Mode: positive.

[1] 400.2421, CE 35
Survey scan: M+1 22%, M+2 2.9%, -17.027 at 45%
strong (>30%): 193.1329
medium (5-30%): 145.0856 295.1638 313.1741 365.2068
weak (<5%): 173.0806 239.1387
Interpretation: Candidate ion formulas, none certain: C19H34N3O6+, score 0.78. If right, neutral C19H33N3O6, [M+H]+. If C19H34N3O6+: fragment formulas: 365.2068 C19H29N2O5+, 313.1741 C15H25N2O5+, 295.1638 C15H23N2O4+, 193.1329 C11H17N2O+, 173.0806 C8H13O4+, 145.0856 C7H13O3+. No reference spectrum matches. Elutes at 23.0 min.

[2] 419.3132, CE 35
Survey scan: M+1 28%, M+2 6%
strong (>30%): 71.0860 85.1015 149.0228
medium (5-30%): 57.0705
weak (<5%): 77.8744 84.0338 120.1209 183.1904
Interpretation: Candidate ion formulas, none certain: C26H43O4+, score 0.89. If C26H43O4+: main product ions: 149.0228 C8H5O3+, 85.1015 C6H13+, 71.0860 C5H11+, 57.0705 C4H9+. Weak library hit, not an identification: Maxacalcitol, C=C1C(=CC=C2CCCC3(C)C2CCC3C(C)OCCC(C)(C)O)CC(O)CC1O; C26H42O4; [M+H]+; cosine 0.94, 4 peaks. Elutes at 22.5 min.

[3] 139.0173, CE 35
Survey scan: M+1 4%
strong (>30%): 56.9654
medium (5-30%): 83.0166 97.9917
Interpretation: Reads as calcium adduct ion (CaC4H7N2O+). This scan alone may not settle the call. Estimated probability 0.90. Elutes at 22.3 min.

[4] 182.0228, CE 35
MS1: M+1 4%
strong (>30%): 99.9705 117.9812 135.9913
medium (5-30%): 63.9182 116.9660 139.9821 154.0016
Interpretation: Reads as inorganic or metal-containing ion. Estimated probability 0.80. Elutes at 22.2 min.

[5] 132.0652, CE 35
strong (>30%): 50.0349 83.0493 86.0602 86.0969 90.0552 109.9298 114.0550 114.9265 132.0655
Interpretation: Ion C5H10NO3+, likely [M+H]+ of C5H9NO3; structure open. The spectrum may be mixed. Elutes at 22.3 min.

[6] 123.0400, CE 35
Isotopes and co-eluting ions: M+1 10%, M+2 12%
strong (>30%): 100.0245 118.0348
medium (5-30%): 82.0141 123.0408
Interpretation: Reads as magnesium adduct ion (MgC4H7N2O+). Estimated probability 0.90. Elutes at 22.6 min.

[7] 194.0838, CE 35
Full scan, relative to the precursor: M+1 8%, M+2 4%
strong (>30%): 72.0812 [C4H10N+ loss of C3H6O3S] 194.0840 [C7H16NO3S+ precursor]
medium (5-30%): 123.0108 [C3H7O3S+ loss of C4H9N] 135.0436 147.0796
weak (<5%): 50.0538 59.0495 71.0733 94.9890 95.9784 141.0211
Interpretation: Best ion formula, uncertain: C7H16NO3S+. Estimated probability 0.77. Elutes at 22.7 min.

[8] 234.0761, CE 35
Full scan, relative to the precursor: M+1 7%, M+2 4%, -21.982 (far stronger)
strong (>30%): 144.9926 [C3H6NaO3S+ loss of C4H11NO] 234.0755 [C7H17NNaO4S+ precursor]
medium (5-30%): 112.0732 [C4H11NNaO+ loss of C3H6O3S] 173.0813 217.1071
weak (<5%): 92.9176 111.0445 155.0702 163.0039 [C3H8NaO4S+ loss of C4H9N] 205.0962 220.8434
Interpretation: [M+Na]+ of C7H17NO4S; best candidate, uncertain: C[N+](C)(CCO)CCCS(=O)(=O)[O-]. Class: Organic sulfonic acids and derivatives. Estimated probability 0.59. Elutes at 22.5 min.
Chance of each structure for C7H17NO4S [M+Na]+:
  C[N+](C)(CCO)CCCS(=O)(=O)[O-] (59%)
  not listed (41%)

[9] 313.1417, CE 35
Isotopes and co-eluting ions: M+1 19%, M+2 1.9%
strong (>30%): 91.0544 [C7H7+] 149.0229 [C8H5O3+ loss of C11H16O]
weak (<5%): 91.0774 193.1331
Interpretation: Likely Benzyl butyl phthalate, CCCCOC(=O)c1ccccc1C(=O)OCc1ccccc1 or a close isomer (C19H20O4, [M+H]+). Class: Benzene and substituted derivatives. Estimated probability 0.86. Elutes at 22.9 min.
Chance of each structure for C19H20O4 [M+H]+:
  Benzyl butyl phthalate, CCCCOC(=O)c1ccccc1C(=O)OCc1ccccc1 (86%)
  not listed (14%)

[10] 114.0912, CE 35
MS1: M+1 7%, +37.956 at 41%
strong (>30%): 70.0656 [C4H8N+ loss of C2H4O] 88.0760 [C4H10NO+ loss of C2H2]
medium (5-30%): 78.9059 97.8551
Interpretation: Ion C6H12NO+, likely [M+H]+ of C6H11NO; structure open. Estimated probability 0.72. Elutes at 23.0 min.
Chance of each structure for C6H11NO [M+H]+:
  2,4,5-trimethyl-2,5-dihydro-1,3-oxazole, CC1=NC(C)OC1C (14%)
  not listed (86%)

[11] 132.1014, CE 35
strong (>30%): 57.0341 [C3H5O+ loss of C3H9NO] 71.8877 86.0515 86.0967 [C5H12N+ loss of CH2O2]
Interpretation: Ion C6H14NO2+, likely [M+H]+ of C6H13NO2; structure open. Class: Carboxylic acids and derivatives. Estimated probability 0.77. The spectrum may be mixed. Elutes at 22.7 min.
Chance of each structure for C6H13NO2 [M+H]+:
  Isoleucine, CCC(C)C(N)C(=O)O (30%)
  Leucine, CC(C)CC(N)C(=O)O (5%)
  not listed (65%)

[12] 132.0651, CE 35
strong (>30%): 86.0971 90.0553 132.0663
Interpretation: Ion C5H10NO3+, likely [M+H]+ of C5H9NO3; structure open. The spectrum may be mixed. Elutes at 22.9 min.

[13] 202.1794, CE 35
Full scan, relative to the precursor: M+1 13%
strong (>30%): 102.0914 [C5H12NO+ loss of C6H12O] 202.1795 [C11H24NO2+ precursor]
medium (5-30%): 62.0608 [C2H8NO+ loss of C9H16O]
weak (<5%): 58.0878 80.0664 80.0925 90.1176 196.9261
Interpretation: Likely 4-Hydroxy-1-(2-hydroxyethyl)-2,2,6,6-tetramethylpiperidine, CC1(C)CC(O)CC(C)(C)N1CCO (C11H23NO2, [M+H]+). Estimated probability 0.75. Elutes at 22.4 min.
Chance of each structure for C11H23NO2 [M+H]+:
  4-Hydroxy-1-(2-hydroxyethyl)-2,2,6,6-tetramethylpiperidine, CC1(C)CC(O)CC(C)(C)N1CCO (75%)
  not listed (25%)

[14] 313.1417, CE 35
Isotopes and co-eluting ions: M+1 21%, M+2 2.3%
strong (>30%): 91.0544 [C7H7+] 149.0229 [C8H5O3+ loss of C11H16O]
medium (5-30%): 193.1340
weak (<5%): 91.0309 176.0255
Interpretation: Likely Benzyl butyl phthalate, CCCCOC(=O)c1ccccc1C(=O)OCc1ccccc1 or a close isomer (C19H20O4, [M+H]+). Class: Benzene and substituted derivatives. Estimated probability 0.86. Elutes at 22.5 min.
Chance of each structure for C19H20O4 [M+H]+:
  Benzyl butyl phthalate, CCCCOC(=O)c1ccccc1C(=O)OCc1ccccc1 (86%)
  not listed (14%)

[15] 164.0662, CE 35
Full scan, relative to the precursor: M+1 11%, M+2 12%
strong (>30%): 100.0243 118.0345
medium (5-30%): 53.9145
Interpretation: Reads as magnesium adduct ion (MgC6H10N3O+). This scan alone may not settle the call. Estimated probability 0.86. Elutes at 22.3 min.

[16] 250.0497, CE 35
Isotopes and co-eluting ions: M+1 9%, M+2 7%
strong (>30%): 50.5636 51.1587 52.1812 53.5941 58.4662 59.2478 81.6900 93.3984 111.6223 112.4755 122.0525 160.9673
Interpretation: Ion formula C7H17KNO4S+; adduct and structure open. This ion alone may not settle the call. Some main peaks are unassigned, so the spectrum may be mixed. Elutes at 22.4 min.

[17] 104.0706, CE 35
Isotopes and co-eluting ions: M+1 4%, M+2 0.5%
strong (>30%): 86.0603 [C4H8NO+ loss of H2O] 104.0707 [C4H10NO2+ precursor]
medium (5-30%): 57.0340 [C3H5O+ loss of CH5NO] 58.0656 [C3H8N+ loss of CH2O2] 87.0443 [C4H7O2+ loss of NH3]
weak (<5%): 64.0066 75.0444 [C3H7O2+ loss of CH3N]
Interpretation: [M+H]+ of C4H9NO2; best candidate, uncertain: 3-aminoisobutanoic acid, CC(CN)C(=O)O. Estimated probability 0.62. Elutes at 23.0 min.
Chance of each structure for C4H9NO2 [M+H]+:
  3-aminoisobutanoic acid, CC(CN)C(=O)O (62%)
  not listed (38%)

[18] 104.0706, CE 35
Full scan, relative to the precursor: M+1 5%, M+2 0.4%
strong (>30%): 86.0603 [C4H8NO+ loss of H2O] 104.0706 [C4H10NO2+ precursor]
medium (5-30%): 57.0344 [C3H5O+ loss of CH5NO] 58.0659 [C3H8N+ loss of CH2O2] 59.0325 61.8962 87.0443 [C4H7O2+ loss of NH3] 101.9184
Interpretation: [M+H]+ of C4H9NO2; best candidate, uncertain: 3-aminoisobutanoic acid, CC(CN)C(=O)O. Estimated probability 0.62. Elutes at 22.6 min.
Chance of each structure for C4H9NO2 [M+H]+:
  3-aminoisobutanoic acid, CC(CN)C(=O)O (62%)
  not listed (38%)

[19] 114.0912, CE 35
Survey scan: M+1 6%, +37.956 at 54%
strong (>30%): 70.0656 [C4H8N+ loss of C2H4O] 88.0759 [C4H10NO+ loss of C2H2]
medium (5-30%): 63.6121 79.4826 82.2250 82.3804 84.3776 111.5542
Interpretation: Ion C6H12NO+, likely [M+H]+ of C6H11NO; structure open. Estimated probability 0.86. Elutes at 22.7 min.
Chance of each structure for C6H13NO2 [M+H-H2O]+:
  4-(2-Hydroxyethyl)morpholine, OCCN1CCOCC1 (16%)
  not listed (84%)

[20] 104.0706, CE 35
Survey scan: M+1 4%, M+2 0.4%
strong (>30%): 86.0603 [C4H8NO+ loss of H2O] 104.0707 [C4H10NO2+ precursor]
medium (5-30%): 57.0342 [C3H5O+ loss of CH5NO] 58.0657 [C3H8N+ loss of CH2O2] 87.0445 [C4H7O2+ loss of NH3]
Interpretation: [M+H]+ of C4H9NO2; best candidate, uncertain: 3-aminoisobutanoic acid, CC(CN)C(=O)O. Estimated probability 0.62. Elutes at 22.2 min.
Chance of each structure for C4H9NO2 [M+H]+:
  3-aminoisobutanoic acid, CC(CN)C(=O)O (62%)
  not listed (38%)

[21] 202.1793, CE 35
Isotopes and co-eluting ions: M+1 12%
strong (>30%): 102.0914 [C5H12NO+ loss of C6H12O] 202.1795 [C11H24NO2+ precursor]
medium (5-30%): 62.0606 [C2H8NO+ loss of C9H16O]
weak (<5%): 65.9949 78.0269 85.0648 [C5H9O+ loss of C6H15NO] 87.9772 95.0878 116.8952 146.1171 [C7H16NO2+ loss of C4H8]
Interpretation: Likely 4-Hydroxy-1-(2-hydroxyethyl)-2,2,6,6-tetramethylpiperidine, CC1(C)CC(O)CC(C)(C)N1CCO (C11H23NO2, [M+H]+). Class: Piperidines. Estimated probability 0.78. Elutes at 22.8 min.
Chance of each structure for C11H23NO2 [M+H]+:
  4-Hydroxy-1-(2-hydroxyethyl)-2,2,6,6-tetramethylpiperidine, CC1(C)CC(O)CC(C)(C)N1CCO (78%)
  1-(2-hydroxyethyl)-2,2,5,6-tetramethylpiperidin-4-ol, CC1C(O)CC(C)(C)N(CCO)C1C (4%)
  1-(2-hydroxyethyl)-2,2,5,5-tetramethylpiperidin-4-ol, CC1(C)CN(CCO)C(C)(C)CC1O (4%)
  not listed (14%)

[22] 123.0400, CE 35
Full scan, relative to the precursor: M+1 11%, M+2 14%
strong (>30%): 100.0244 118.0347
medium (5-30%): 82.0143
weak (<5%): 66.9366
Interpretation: Reads as magnesium adduct ion (MgC4H7N2O+). Estimated probability 0.90. Elutes at 22.1 min.

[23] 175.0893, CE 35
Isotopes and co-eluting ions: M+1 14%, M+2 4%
strong (>30%): 88.0218 [C3H6NS+ loss of C4H9NO] 130.0319 [C5H8NOS+ loss of C2H7N]
weak (<5%): 57.7562 61.4919 61.7944 62.6787 100.8708 103.5179 114.2248 120.6073
Interpretation: Ion C7H15N2OS+, likely [M+H]+ of C7H14N2OS; structure open. Estimated probability 0.76. Elutes at 22.4 min.
Chance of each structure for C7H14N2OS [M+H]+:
  N,N-dimethylmorpholine-4-carbothioamide, CN(C)C(=S)N1CCOCC1 (11%)
  not listed (89%)

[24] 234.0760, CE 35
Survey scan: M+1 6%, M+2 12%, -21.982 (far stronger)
strong (>30%): 144.9925 [C3H6NaO3S+ loss of C4H11NO] 234.0754 [C7H17NNaO4S+ precursor]
medium (5-30%): 112.0732 [C4H11NNaO+ loss of C3H6O3S] 173.0807 217.1066
weak (<5%): 155.0701 163.0036 [C3H8NaO4S+ loss of C4H9N]
Interpretation: [M+Na]+ of C7H17NO4S; best candidate, uncertain: C[N+](C)(CCO)CCCS(=O)(=O)[O-]. Class: Organic sulfonic acids and derivatives. Estimated probability 0.59. Elutes at 22.9 min.
Chance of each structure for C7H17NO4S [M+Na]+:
  C[N+](C)(CCO)CCCS(=O)(=O)[O-] (59%)
  not listed (41%)

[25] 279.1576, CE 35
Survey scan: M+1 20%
strong (>30%): 149.0228 [C8H5O3+ loss of C8H18O]
weak (<5%): 57.0705 167.0329 167.0883 223.0752
Interpretation: Tentatively Dibutyl phthalate, CCCCOC(=O)c1ccccc1C(=O)OCCCC or a related isomer (C16H22O4, [M+H]+). Class: Benzene and substituted derivatives. Estimated probability 0.54. Elutes at 23.0 min.
Chance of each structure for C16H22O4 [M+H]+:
  Dibutyl phthalate, CCCCOC(=O)c1ccccc1C(=O)OCCCC (54%)
  Diisobutyl phthalate, CC(C)COC(=O)c1ccccc1C(=O)OCC(C)C (11%)
  not listed (35%)

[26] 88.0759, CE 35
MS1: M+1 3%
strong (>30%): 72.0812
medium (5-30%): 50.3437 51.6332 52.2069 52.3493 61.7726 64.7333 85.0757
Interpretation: Ion formula C4H10NO+; adduct and structure open. This scan alone may not settle the call. Elutes at 22.9 min.

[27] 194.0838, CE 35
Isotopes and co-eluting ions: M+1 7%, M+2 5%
strong (>30%): 72.0812 [C4H10N+ loss of C3H6O3S] 194.0840 [C7H16NO3S+ precursor]
medium (5-30%): 123.0108 [C3H7O3S+ loss of C4H9N] 135.0438 141.0209 147.0800
weak (<5%): 58.0658 59.0496 71.0733 148.1114
Interpretation: Best ion formula, uncertain: C7H16NO3S+. Estimated probability 0.77. Elutes at 22.3 min.

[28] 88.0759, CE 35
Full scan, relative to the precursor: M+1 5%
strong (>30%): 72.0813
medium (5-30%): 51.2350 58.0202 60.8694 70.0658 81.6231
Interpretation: Ion formula C4H10NO+; adduct and structure open. This scan alone may not settle the call. Elutes at 22.5 min.

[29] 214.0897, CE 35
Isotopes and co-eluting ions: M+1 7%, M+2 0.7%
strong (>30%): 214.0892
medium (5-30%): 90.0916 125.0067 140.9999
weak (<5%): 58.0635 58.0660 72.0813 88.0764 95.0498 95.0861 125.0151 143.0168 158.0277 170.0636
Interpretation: Best ion formula, uncertain: C7H18NO4S+. What was isolated is the M+2 isotope of that ion. Elutes at 22.8 min.

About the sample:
Source: Mus musculus
Mass spectrometer: Thermo Q Exactive Orbitrap
Treatment: 13C-glucose infusion of dam for 3 hours
Genotype: wild type dam
Material: fetal brain
Health: normal pregnancy (euglycemic)
Time: embryonic day 18
Run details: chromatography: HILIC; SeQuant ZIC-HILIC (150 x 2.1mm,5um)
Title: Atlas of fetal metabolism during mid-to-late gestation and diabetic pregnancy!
